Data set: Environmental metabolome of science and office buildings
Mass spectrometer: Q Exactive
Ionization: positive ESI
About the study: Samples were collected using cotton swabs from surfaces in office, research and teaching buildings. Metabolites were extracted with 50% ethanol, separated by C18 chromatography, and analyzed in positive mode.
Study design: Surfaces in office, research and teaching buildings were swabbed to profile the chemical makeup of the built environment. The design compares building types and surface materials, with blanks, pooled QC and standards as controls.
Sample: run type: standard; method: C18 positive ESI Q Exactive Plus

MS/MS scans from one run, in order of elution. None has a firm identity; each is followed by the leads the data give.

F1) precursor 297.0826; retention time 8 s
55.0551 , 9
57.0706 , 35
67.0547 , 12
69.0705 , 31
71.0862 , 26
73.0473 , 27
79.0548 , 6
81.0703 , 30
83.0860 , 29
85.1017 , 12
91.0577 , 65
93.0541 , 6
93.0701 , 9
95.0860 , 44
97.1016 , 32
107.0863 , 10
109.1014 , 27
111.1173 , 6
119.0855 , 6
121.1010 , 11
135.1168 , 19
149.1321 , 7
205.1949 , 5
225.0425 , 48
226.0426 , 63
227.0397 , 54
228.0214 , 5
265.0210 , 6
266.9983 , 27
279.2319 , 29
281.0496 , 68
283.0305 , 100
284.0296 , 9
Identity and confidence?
Reads as metal adduct ion. This scan alone may not settle the call. (p = 0.78)

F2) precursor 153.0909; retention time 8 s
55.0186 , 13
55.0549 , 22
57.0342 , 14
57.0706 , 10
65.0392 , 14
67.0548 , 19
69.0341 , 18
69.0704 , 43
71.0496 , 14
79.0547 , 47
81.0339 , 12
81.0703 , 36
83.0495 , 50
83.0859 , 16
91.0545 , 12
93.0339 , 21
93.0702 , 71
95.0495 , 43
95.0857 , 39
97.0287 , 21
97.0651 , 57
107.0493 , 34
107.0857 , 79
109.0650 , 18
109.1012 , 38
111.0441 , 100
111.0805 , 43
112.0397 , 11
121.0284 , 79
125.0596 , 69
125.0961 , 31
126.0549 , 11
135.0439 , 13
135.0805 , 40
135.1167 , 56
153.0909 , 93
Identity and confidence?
C9H13O2+; most likely C9H12O2 as [M+H]+. No structure assigned. (p = 0.74).
Chance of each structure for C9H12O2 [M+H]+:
- 2-Propenyl 2,4-hexadienoate, C=CCOC(=O)C=CC=CC: 0.26
- [(2Z,4Z)-hepta-2,4,6-trienyl] acetate, C=CC=CC=CCOC(C)=O: 0.07
- not listed: 0.67
Peak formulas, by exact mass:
- 55.0186 = C3H3O+
- 55.0549 = C4H7+
- 57.0342 = C3H5O+
- 57.0706 = C4H9+
- 65.0392 = C5H5+
- 67.0548 = C5H7+
- 69.0341 = C4H5O+
- 69.0704 = C5H9+
- 71.0496 = C4H7O+
- 79.0547 = C6H7+
- 81.0339 = C5H5O+
- 81.0703 = C6H9+
- 83.0495 = C5H7O+
- 83.0859 = C6H11+
- 91.0545 = C7H7+
- 93.0339 = C6H5O+
- 93.0702 = C7H9+
- 95.0495 = C6H7O+
- 95.0857 = C7H11+
- 97.0287 = C5H5O2+
- 97.0651 = C6H9O+
- 107.0493 = C7H7O+
- 107.0857 = C8H11+
- 109.0650 = C7H9O+
- 109.1012 = C8H13+
- 111.0441 = C6H7O2+
- 111.0805 = C7H11O+
- 125.0596 = C7H9O2+
- 125.0961 = C8H13O+
- 135.0805 = C9H11O+
- 153.0909 = precursor

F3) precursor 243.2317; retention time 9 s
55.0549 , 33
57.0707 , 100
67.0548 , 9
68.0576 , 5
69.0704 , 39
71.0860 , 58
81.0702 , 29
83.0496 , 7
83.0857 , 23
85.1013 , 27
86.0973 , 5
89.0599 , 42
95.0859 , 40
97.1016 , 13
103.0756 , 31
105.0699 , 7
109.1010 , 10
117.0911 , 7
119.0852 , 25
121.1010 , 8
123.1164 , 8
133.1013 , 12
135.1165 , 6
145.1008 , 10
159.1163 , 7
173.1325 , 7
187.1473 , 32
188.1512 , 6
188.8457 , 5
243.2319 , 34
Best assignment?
C15H31O2+; most likely C15H30O2 as [M+H]+. No structure assigned. (p = 0.96).
Chance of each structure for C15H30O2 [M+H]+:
- Pentadecanoic acid, CCCCCCCCCCCCCCC(=O)O: 0.12
- Methyl tetradecanoate, CCCCCCCCCCCCCC(=O)OC: 0.04
- not listed: 0.84
Peak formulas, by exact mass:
- 55.0549 = C4H7+
- 57.0707 = C4H9+
- 67.0548 = C5H7+
- 69.0704 = C5H9+
- 71.0860 = C5H11+
- 81.0702 = C6H9+
- 83.0496 = C5H7O+
- 83.0857 = C6H11+
- 85.1013 = C6H13+
- 95.0859 = C7H11+
- 97.1016 = C7H13+
- 103.0756 = C5H11O2+
- 109.1010 = C8H13+
- 117.0911 = C6H13O2+
- 121.1010 = C9H13+
- 123.1164 = C9H15+
- 243.2319 = precursor

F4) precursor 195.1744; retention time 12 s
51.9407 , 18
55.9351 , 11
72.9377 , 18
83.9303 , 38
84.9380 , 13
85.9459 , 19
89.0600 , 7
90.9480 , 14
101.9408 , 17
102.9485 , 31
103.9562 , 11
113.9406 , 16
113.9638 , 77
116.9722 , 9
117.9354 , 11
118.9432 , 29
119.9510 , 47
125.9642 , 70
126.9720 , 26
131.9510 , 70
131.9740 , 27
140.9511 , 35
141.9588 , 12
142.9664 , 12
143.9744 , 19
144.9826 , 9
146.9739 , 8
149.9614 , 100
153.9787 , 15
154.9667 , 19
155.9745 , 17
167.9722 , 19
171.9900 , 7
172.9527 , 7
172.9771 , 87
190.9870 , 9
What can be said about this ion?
Best ion formula, uncertain: C13H23O+. Much of the strong signal is not assigned to this ion.

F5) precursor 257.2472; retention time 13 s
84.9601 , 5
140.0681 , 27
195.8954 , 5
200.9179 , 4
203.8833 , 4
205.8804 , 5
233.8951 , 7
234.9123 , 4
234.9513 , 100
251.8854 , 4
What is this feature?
Best ion formula, uncertain: C16H33O2+. This scan alone may not settle the call. Much of the strong signal is not assigned to this ion.

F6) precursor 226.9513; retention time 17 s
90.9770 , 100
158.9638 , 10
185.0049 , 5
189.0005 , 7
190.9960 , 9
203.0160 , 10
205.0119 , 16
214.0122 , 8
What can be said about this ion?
Reads as inorganic or metal-containing ion. This scan alone may not settle the call. (p = 0.78)

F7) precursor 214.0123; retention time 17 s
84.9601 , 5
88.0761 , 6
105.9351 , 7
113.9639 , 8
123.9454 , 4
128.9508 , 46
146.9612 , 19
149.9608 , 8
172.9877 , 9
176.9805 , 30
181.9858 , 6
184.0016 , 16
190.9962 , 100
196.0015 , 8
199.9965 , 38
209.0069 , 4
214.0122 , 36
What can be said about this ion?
Reads as inorganic or metal-containing ion. (p = 0.80)

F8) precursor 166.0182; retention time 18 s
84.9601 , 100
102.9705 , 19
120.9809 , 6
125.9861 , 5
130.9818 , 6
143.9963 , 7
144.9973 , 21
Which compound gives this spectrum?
Reads as inorganic or metal-containing ion. (p = 0.80)

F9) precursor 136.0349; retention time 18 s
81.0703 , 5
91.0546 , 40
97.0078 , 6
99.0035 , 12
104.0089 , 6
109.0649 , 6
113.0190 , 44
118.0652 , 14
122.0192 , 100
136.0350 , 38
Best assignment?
Small ions: 91.0546 C7H7+.

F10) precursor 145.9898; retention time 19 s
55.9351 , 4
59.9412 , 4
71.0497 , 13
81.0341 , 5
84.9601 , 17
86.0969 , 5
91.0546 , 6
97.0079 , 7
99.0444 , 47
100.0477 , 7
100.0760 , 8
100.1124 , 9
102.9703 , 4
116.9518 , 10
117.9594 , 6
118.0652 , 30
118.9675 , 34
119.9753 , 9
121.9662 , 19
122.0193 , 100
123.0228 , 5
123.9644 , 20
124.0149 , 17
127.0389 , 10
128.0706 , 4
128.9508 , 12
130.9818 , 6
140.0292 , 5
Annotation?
Unassigned.

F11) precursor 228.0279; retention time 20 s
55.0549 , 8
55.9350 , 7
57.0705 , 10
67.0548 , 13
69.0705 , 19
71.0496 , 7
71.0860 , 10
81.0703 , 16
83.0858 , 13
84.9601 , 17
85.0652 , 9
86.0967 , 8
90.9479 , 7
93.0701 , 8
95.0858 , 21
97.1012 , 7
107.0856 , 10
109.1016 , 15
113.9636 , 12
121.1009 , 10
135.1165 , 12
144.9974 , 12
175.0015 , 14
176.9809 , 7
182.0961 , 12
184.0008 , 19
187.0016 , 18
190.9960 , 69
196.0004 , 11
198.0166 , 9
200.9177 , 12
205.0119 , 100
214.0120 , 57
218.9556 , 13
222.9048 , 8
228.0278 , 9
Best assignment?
Small ions: 71.0496 C4H7O+.

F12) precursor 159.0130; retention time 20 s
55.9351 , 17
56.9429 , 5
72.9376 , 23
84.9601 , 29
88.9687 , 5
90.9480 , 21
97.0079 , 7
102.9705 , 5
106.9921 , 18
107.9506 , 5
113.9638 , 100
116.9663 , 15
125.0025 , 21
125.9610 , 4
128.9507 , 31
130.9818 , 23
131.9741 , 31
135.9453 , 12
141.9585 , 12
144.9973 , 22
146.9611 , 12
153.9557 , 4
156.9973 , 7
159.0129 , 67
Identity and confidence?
Reads as inorganic or metal-containing ion. (p = 0.80)

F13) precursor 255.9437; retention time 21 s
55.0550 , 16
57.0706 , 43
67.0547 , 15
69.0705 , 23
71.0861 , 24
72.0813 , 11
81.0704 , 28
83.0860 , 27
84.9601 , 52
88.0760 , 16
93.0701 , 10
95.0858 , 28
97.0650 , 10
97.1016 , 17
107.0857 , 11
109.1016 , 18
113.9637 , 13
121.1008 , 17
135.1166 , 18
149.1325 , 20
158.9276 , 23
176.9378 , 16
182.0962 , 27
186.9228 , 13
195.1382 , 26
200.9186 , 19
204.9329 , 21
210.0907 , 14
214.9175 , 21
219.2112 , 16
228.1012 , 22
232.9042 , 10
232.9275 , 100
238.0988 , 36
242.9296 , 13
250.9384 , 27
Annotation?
Reads as inorganic or metal-containing ion. This scan alone may not settle the call. (p = 0.78)

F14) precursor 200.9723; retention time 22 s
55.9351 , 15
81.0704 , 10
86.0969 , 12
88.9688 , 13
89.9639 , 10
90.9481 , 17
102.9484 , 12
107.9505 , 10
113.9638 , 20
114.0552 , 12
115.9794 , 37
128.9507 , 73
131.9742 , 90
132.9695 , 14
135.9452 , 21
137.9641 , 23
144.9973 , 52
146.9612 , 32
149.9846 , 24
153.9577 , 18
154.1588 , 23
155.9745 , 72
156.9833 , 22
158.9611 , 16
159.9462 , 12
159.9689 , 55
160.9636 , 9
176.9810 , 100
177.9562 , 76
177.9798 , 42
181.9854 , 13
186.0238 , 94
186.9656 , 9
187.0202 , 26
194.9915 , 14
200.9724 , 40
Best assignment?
Reads as inorganic or metal-containing ion. (p = 0.80)

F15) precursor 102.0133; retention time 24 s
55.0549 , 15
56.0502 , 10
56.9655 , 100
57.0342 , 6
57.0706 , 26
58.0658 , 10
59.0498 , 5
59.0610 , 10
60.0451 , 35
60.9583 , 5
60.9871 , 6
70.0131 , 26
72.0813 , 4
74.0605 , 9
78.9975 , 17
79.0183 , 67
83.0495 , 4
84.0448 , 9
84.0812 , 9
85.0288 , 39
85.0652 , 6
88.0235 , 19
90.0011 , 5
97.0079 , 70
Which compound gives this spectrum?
Small ions: 57.0342 C3H5O+.
